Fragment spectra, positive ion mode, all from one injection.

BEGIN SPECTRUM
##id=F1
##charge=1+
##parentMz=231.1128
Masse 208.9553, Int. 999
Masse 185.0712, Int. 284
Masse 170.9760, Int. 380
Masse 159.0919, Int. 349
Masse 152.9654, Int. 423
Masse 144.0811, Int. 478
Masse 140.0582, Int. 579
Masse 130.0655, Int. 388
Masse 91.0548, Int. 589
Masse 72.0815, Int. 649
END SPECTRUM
Ion formula C13H15N2O2+; adduct and structure open. Another ion of the same compound would help confirm this. Confidence 0.97. Observed at 287 s. CE 55.
Assigned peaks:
  72.0815 C4H10N+
  91.0548 C7H7+
  130.0655 C9H8N+
  140.0582 C6H8N2O2+•
  144.0811 C10H10N+ (C3H5NO2 lost)
  159.0919 C10H11N2+ (C3H4O2 lost)
  185.0712 C11H9N2O+ (C2H6O lost)

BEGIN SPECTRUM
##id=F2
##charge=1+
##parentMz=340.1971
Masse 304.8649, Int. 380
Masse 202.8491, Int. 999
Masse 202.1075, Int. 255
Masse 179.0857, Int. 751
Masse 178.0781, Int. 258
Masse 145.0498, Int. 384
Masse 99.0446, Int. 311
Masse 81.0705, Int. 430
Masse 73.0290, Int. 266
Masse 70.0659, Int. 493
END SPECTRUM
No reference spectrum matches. No confident formula. Low-mass fragments fit 99.0446 C5H7O2+, 81.0705 C6H9+, 73.0290 C3H5O2+, 70.0659 C4H8N+. Commonly read as 70.0659 (proline immonium), though other structures fit. Observed at 287 s. CE 55.

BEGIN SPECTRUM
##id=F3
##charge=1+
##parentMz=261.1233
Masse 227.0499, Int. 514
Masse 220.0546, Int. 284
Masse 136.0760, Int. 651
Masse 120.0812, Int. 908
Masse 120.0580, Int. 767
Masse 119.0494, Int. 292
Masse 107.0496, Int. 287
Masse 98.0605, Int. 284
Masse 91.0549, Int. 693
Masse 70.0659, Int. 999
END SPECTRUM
Tentatively cyclo(tyrosyl-prolyl), O=C1NC(Cc2ccc(O)cc2)C(=O)N2CCCC12 or a related isomer (C14H16N2O3, [M+H]+). Confidence 0.52. Observed at 287 s. CE 55.
Possible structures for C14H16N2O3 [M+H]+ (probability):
  52% cyclo(tyrosyl-prolyl), O=C1NC(Cc2ccc(O)cc2)C(=O)N2CCCC12
  6% cyclo(-L-Phe-D-6-Hyp), O=C1C(Cc2ccccc2)N=C(O)C2(O)CCCN12
  3% O=C1NC2CCCN(C2=O)C1Cc1ccc(O)cc1
  39% not listed
Assigned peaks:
  70.0659 C4H8N+
  91.0549 C7H7+
  98.0605 C5H8NO+
  107.0496 C7H7O+
  119.0494 C8H7O+
  120.0580 C8H8O+•
  120.0812 C8H10N+
  136.0760 C8H10NO+

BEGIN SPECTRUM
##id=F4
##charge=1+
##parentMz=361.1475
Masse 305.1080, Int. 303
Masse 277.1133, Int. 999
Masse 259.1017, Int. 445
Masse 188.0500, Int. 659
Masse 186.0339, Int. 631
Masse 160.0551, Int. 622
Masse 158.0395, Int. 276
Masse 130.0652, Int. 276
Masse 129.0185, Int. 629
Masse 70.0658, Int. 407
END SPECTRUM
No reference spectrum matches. No confident formula. Low-mass fragments fit 130.0652 C9H8N+, 129.0185 C5H5O4+, 70.0658 C4H8N+. Commonly read as 130.0652 (indole methylene), 70.0658 (proline immonium), though other structures fit. Observed at 287 s. CE 55.

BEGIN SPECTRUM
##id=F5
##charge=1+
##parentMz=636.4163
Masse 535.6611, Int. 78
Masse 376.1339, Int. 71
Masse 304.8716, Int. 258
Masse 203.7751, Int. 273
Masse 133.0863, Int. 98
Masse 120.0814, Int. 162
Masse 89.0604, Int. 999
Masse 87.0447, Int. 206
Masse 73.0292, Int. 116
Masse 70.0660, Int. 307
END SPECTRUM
Tentative composition C28H62NO14+. This spectrum alone may not be enough to confirm it. Confidence 0.73. Observed at 288 s. CE 55.
Assigned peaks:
  73.0292 C3H5O2+
  87.0447 C4H7O2+
  89.0604 C4H9O2+
  133.0863 C6H13O3+

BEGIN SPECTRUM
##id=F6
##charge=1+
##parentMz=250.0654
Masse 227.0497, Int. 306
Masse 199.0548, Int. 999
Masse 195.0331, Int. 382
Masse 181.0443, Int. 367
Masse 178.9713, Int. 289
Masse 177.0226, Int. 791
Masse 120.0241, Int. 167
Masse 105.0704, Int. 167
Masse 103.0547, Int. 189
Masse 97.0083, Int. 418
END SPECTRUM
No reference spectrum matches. No confident formula. Low-mass fragments fit 105.0704 C8H9+, 103.0547 C8H7+. Observed at 289 s. CE 55.

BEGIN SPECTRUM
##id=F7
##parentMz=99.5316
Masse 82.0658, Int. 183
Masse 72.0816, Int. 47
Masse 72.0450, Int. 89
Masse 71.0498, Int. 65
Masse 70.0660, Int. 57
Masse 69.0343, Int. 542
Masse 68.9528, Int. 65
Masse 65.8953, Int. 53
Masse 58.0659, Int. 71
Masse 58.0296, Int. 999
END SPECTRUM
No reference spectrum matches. No confident formula. The spectrum may be mixed. Observed at 289 s. CE 55.

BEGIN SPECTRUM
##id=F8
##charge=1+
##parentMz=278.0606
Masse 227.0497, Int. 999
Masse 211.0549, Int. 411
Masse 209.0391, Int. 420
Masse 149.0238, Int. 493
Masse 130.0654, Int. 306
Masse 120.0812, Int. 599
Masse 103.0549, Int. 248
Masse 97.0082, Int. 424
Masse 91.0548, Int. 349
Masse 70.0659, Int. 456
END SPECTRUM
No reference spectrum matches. No confident formula. Low-mass fragments fit 130.0654 C9H8N+, 120.0812 C8H10N+, 103.0549 C8H7+, 91.0548 C7H7+. Commonly read as 130.0654 (indole methylene), 120.0812 (phenylalanine immonium), 91.0548 (benzyl or tropylium), though other structures fit. Observed at 289 s. CE 55.

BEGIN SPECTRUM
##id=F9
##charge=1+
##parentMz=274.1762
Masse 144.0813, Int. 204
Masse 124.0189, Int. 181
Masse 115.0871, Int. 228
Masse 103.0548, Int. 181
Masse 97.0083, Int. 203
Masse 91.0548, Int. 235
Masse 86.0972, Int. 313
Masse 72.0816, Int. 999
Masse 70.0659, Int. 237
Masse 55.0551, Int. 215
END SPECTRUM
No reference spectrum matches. No confident formula. Low-mass fragments fit 115.0871 C5H11N2O+, 86.0972 C5H12N+. Commonly read as 86.0972 (leucine or isoleucine immonium), though other structures fit. Observed at 290 s. CE 55.

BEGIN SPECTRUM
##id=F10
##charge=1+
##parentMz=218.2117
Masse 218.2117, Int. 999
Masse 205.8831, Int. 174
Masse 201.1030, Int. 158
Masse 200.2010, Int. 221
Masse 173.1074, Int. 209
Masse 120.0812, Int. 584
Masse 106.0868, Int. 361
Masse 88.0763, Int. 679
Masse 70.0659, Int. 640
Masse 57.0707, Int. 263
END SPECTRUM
Ion formula C12H28NO2+; adduct and structure open. Observed at 290 s. CE 55.

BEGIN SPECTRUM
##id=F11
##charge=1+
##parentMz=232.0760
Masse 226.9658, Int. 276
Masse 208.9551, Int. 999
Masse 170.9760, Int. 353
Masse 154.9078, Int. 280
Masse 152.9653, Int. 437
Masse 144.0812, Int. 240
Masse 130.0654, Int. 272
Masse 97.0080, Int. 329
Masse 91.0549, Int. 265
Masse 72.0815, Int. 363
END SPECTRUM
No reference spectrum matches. No confident formula. Low-mass fragments fit 91.0549 C7H7+, 72.0815 C4H10N+. Commonly read as 91.0549 (benzyl or tropylium), though other structures fit. Observed at 290 s. CE 55.

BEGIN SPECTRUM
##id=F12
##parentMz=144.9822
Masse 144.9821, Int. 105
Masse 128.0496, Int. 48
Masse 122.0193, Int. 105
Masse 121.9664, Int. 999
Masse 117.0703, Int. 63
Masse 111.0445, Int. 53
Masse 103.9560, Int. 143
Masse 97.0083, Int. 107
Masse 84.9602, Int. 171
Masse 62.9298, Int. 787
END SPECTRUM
Likely inorganic or metal-containing ion. Confidence 0.80. Observed at 291 s. CE 55.

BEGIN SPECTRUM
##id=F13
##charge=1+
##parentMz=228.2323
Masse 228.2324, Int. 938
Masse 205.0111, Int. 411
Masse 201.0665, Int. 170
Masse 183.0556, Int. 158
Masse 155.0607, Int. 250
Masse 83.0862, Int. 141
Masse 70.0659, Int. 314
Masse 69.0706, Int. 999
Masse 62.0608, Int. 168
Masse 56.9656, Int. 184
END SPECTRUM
C14H30NO+; most likely C14H29NO as [M+H]+. No structure assigned. Confidence 0.82. Observed at 292 s. CE 55.
Assigned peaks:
  62.0608 C2H8NO+
  69.0706 C5H9+
  70.0659 C4H8N+
  83.0862 C6H11+
  228.2324 C14H30NO+ (precursor)

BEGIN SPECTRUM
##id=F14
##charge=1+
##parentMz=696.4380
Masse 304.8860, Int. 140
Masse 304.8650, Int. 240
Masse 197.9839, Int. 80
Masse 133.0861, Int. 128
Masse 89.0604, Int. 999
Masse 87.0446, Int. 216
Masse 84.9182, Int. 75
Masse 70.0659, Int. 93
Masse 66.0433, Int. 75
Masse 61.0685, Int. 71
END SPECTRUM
Likely HO-PEG15-OH, OCCOCCOCCOCCOCCOCCOCCOCCOCCOCCOCCOCCOCCOCCOCCO (C30H62O16, [M+NH4]+). Confidence 0.77. Observed at 293 s. CE 55.
Possible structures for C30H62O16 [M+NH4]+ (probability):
  77% HO-PEG15-OH, OCCOCCOCCOCCOCCOCCOCCOCCOCCOCCOCCOCCOCCOCCOCCO
  23% not listed
Assigned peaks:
  87.0446 C4H7O2+
  89.0604 C4H9O2+ from *CCOCCO
  133.0861 C6H13O3+ from *CCOCCOCCO

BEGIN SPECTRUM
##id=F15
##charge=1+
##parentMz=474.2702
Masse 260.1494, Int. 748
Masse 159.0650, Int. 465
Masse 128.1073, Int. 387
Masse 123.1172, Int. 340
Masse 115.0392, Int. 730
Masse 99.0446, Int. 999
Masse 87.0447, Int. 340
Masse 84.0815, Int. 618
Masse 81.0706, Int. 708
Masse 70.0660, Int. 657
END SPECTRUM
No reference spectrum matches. Candidate ion formulas, none certain: C23H40NO9+ 0.81. Under C23H40NO9+: fragment formulas: 260.1494 C12H22NO5+, 159.0650 C7H11O4+, 123.1172 C9H15+, 115.0392 C5H7O3+, 99.0446 C5H7O2+, 87.0447 C4H7O2+, 81.0706 C6H9+. Observed at 293 s. CE 55.

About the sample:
Organism or sample type: Bacteroides thetaiotaomicron
Mass spectrometer: Thermo Q-Exactive HF
Method: Fmoc-derivatization-LC-HRMS
Strain: ATCC 29148
Time: 24 h
Treatment: 13C-labelled inulin tracer
Material: microbial cells
Data set: Investigation of polyamine biosynthesis and metabolism in gut microbiome by stale isotope resolved metabolomics
